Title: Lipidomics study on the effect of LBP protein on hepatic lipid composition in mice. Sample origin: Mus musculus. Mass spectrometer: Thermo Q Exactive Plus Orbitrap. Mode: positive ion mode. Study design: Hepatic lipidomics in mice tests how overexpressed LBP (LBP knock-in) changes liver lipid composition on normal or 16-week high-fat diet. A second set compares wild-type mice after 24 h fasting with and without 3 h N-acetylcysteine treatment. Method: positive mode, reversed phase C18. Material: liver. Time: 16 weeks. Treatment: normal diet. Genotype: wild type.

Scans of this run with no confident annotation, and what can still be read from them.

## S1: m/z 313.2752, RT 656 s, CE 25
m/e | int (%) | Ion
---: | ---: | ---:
81.0708 | 22 | C6H9+
83.0865 | 19 | C6H11+
85.1021 | 12 | C6H13+
90.9774 | 20 | 
95.0864 | 30 | C7H11+
97.1021 | 19 | C7H13+
109.1020 | 23 | C8H13+
111.1179 | 11 | C8H15+
113.0965 | 7 | C7H13O+
121.1020 | 11 | C9H13+ (C10H24O3 lost)
123.1175 | 16 | C9H15+ (C10H22O3 lost)
125.0972 | 6 | C8H13O+ (C11H24O2 lost)
127.1127 | 6 | C8H15O+ (C11H22O2 lost)
135.1176 | 7 | C10H15+ (C9H22O3 lost)
139.1123 | 6 | C9H15O+ (C10H22O2 lost)
141.1281 | 7 | C9H17O+ (C10H20O2 lost)
147.1179 | 7 | C11H15+ (C8H22O3 lost)
151.1123 | 6 | C10H15O+ (C9H22O2 lost)
217.1965 | 15 | C16H25+ (C3H12O3 lost)
225.2220 | 6 | 
235.2070 | 11 | C16H27O+ (C3H10O2 lost)
253.2165 | 8 | 
257.2482 | 8 | 
263.2379 | 12 | 
271.2273 | 48 | 
277.2174 | 15 | 
295.2288 | 18 | 
313.2748 | 100 | precursor
Annotation: Ion formula C19H37O3+; adduct and structure open. May be an in-source fragment.

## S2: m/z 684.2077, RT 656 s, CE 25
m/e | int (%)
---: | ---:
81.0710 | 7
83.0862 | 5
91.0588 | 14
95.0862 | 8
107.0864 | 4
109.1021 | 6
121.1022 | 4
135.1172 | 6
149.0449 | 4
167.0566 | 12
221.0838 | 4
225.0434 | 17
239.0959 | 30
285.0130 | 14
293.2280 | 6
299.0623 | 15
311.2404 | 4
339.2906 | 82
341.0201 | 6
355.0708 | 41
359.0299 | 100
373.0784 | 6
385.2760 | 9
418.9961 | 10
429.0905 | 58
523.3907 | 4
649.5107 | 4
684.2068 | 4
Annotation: Likely siloxane background ion. The spectrum may be mixed.

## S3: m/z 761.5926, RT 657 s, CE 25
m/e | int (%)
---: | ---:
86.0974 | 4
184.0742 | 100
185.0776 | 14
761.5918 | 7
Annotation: Likely the lipid PC 34:1 (C42H82NO8P, [M+H]+). What was isolated is the M+1 isotope of that ion.

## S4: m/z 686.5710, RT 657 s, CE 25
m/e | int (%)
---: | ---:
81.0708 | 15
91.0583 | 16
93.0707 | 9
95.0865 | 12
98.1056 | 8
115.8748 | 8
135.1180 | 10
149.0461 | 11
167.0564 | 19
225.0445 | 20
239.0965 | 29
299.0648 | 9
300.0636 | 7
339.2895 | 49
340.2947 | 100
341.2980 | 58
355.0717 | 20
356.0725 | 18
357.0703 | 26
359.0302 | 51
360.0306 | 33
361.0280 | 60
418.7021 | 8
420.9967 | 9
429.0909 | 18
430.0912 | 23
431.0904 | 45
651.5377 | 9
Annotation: Small ions: 135.1180 C10H15+, 95.0865 C7H11+, 93.0707 C7H9+, 81.0708 C6H9+. Formula: undetermined. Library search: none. The spectrum may be mixed.

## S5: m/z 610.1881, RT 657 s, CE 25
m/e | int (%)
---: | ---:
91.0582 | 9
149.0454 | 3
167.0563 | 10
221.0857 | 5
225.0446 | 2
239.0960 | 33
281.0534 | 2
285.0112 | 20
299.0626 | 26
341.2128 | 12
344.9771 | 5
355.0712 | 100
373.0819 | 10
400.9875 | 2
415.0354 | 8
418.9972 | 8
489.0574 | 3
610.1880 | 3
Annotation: Likely siloxane background ion.

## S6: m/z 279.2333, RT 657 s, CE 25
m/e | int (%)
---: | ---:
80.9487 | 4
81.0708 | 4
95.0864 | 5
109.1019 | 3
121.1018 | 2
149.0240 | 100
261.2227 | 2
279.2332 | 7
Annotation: Ion formula C18H31O2+; adduct and structure open. This scan alone may not settle the call. Much of the strong signal is not assigned to this ion. The spectrum may be mixed.

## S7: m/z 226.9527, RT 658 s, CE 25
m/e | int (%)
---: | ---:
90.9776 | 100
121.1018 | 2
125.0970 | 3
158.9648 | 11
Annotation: Reads as salt cluster ion (C3HO4F3Na3+).

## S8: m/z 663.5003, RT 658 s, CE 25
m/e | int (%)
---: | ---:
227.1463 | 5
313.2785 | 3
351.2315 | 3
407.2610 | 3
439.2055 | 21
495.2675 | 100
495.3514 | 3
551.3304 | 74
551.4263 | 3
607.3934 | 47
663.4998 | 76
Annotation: Best ion formula, uncertain: C41H68NaO5+. This scan alone may not settle the call. Much of the strong signal is not assigned to this ion. The spectrum may be mixed.

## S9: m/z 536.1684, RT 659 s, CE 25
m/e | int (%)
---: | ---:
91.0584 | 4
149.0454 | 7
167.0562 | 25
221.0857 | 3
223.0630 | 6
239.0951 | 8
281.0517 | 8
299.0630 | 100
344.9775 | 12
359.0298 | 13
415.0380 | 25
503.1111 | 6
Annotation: Likely siloxane background ion.

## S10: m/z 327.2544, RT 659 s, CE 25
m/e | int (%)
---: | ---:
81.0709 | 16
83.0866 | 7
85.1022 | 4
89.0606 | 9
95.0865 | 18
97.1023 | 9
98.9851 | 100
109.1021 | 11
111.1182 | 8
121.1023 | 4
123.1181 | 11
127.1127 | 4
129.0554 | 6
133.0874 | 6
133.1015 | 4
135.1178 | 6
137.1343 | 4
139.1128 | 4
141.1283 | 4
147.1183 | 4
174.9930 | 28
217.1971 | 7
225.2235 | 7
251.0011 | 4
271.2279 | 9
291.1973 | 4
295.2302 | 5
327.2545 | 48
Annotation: Ion formula C19H35O4+; adduct and structure open. This scan alone may not settle the call. The spectrum may be mixed.

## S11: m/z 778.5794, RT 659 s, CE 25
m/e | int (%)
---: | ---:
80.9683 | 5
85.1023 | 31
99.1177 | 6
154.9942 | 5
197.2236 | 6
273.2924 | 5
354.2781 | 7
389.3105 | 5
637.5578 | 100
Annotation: Ion formula C45H81NO7P+; adduct and structure open.

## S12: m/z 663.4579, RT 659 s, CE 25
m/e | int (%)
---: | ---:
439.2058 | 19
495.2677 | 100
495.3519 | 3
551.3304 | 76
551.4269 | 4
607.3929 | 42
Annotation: [M+H]+ of C42H63O4P; best candidate, uncertain: Tris(2,4-di-tert-butylphenyl)phosphate, CC(C)(C)c1ccc(OP(=O)(Oc2ccc(C(C)(C)C)cc2C(C)(C)C)Oc2ccc(C(C)(C)C)cc2C(C)(C)C)c(C(C)(C)C)c1.

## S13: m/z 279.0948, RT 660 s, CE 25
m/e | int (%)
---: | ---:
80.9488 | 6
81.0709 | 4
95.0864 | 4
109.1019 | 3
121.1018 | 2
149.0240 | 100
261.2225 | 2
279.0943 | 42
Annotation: Ion formula C18H16OP+; adduct and structure open. Much of the strong signal is not assigned to this ion. The spectrum may be mixed.

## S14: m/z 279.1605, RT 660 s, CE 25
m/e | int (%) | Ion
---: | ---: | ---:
80.9487 | 6 | 
81.0708 | 3 | 
95.0864 | 4 | C7H11+ (C9H12O4 lost)
109.1016 | 3 | 
121.1019 | 3 | 
149.0240 | 100 | C8H5O3+ (C8H18O lost)
167.0349 | 2 | 
261.2212 | 3 | 
Annotation: C16H23O4+; most likely C16H22O4 as [M+H]+. No structure assigned.
Chance of each structure for C16H22O4 [M+H]+: Dibutyl phthalate, CCCCOC(=O)c1ccccc1C(=O)OCCCC (0.30); Diisobutyl phthalate, CC(C)COC(=O)c1ccccc1C(=O)OCC(C)C (0.08); none of these (0.62)

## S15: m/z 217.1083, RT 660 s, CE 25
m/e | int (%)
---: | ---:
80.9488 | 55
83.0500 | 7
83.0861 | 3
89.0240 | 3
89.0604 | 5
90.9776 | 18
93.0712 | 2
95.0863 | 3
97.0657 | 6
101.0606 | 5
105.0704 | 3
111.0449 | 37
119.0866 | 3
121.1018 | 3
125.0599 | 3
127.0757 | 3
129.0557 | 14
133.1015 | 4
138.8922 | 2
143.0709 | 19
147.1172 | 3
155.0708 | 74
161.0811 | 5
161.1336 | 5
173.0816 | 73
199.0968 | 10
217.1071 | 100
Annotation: Small ions: 129.0557 C6H9O3+, 111.0449 C6H7O2+, 101.0606 C5H9O2+, 97.0657 C6H9O+, 89.0604 C4H9O2+, 83.0500 C5H7O+. Formula: undetermined. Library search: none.

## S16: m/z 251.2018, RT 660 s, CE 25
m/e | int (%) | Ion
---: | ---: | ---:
79.0549 | 7 | C6H7+ (C10H20O2 lost)
81.0708 | 19 | C6H9+ (C10H18O2 lost)
93.0706 | 13 | C7H9+ (C9H18O2 lost)
95.0503 | 8 | C6H7O+ (C10H20O lost)
95.0863 | 25 | C7H11+ (C9H16O2 lost)
97.0657 | 8 | C6H9O+ (C10H18O lost)
98.9851 | 100 | 
99.0810 | 7 | C6H11O+ (C10H16O lost)
107.0865 | 12 | C8H11+ (C8H16O2 lost)
109.1019 | 15 | C8H13+ (C8H14O2 lost)
119.0862 | 8 | C9H11+ (C7H16O2 lost)
121.1022 | 20 | C9H13+ (C7H14O2 lost)
123.1180 | 13 | C9H15+ (C7H12O2 lost)
131.0863 | 8 | C10H11+ (C6H16O2 lost)
133.1024 | 8 | C10H13+ (C6H14O2 lost)
135.0812 | 11 | C9H11O+ (C7H16O lost)
135.1183 | 13 | C10H15+ (C6H12O2 lost)
147.1181 | 7 | C11H15+ (C5H12O2 lost)
149.0976 | 7 | C10H13O+ (C6H14O lost)
149.1332 | 10 | C11H17+ (C5H10O2 lost)
159.1169 | 8 | 
161.1344 | 6 | C12H17+ (C4H10O2 lost)
191.1809 | 9 | C14H23+ (C2H4O2 lost)
202.0502 | 6 | 
215.1808 | 17 | C16H23+ (2 H2O lost)
233.1916 | 13 | C16H25O+ (H2O lost)
241.9897 | 13 | 
251.2017 | 73 | precursor
Annotation: Ion formula C16H27O2+; adduct and structure open.

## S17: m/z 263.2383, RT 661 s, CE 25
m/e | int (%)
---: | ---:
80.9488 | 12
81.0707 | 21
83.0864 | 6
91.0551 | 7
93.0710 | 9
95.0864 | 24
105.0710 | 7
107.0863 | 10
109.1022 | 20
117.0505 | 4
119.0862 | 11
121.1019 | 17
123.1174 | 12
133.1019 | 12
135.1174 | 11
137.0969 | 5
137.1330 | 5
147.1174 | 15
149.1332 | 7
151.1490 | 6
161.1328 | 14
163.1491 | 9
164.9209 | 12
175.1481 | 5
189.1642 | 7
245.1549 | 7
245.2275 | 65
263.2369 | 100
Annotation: Precursor loses H2O to 245.2275. Tentative formulas, best first: C18H31O+ (79% of fragment height). Under C18H31O+: fragment formulas: 245.2275 C18H29+, 163.1491 C12H19+, 151.1490 C11H19+, 149.1332 C11H17+, 147.1174 C11H15+, 137.1330 C10H17+, 137.0969 C9H13O+, 135.1174 C10H15+, 133.1019 C10H13+, 123.1174 C9H15+, 121.1019 C9H13+, 119.0862 C9H11+, 109.1022 C8H13+, 107.0863 C8H11+, 105.0710 C8H9+, 95.0864 C7H11+, 93.0710 C7H9+, 91.0551 C7H7+, 83.0864 C6H11+, 81.0707 C6H9+. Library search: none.

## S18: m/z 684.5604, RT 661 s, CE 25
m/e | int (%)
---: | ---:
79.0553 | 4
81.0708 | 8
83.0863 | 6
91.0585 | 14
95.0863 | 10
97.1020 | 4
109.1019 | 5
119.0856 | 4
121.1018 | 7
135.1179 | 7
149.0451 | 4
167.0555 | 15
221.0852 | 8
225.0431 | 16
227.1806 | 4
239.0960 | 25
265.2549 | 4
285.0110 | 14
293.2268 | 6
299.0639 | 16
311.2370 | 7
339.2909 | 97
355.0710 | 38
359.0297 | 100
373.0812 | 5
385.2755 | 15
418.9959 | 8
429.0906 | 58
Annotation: Ion formula C43H74NO5+; adduct and structure open. Much of the strong signal is not assigned to this ion.

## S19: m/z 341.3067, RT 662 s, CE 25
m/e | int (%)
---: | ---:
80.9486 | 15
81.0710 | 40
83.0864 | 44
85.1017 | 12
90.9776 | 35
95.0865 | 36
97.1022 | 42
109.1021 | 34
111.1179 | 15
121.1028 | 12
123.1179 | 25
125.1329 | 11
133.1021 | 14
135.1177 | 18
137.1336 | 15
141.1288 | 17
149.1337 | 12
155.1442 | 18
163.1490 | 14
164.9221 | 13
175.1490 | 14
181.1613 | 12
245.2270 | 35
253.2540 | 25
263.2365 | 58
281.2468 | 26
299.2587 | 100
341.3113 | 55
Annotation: Small ions: 155.1442 C10H19O+, 141.1288 C9H17O+, 137.1336 C10H17+, 135.1177 C10H15+, 133.1021 C10H13+, 125.1329 C9H17+, 123.1179 C9H15+, 121.1028 C9H13+, 111.1179 C8H15+, 109.1021 C8H13+, 97.1022 C7H13+, 95.0865 C7H11+, 85.1017 C6H13+, 83.0864 C6H11+, 81.0710 C6H9+. Formula: undetermined. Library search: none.
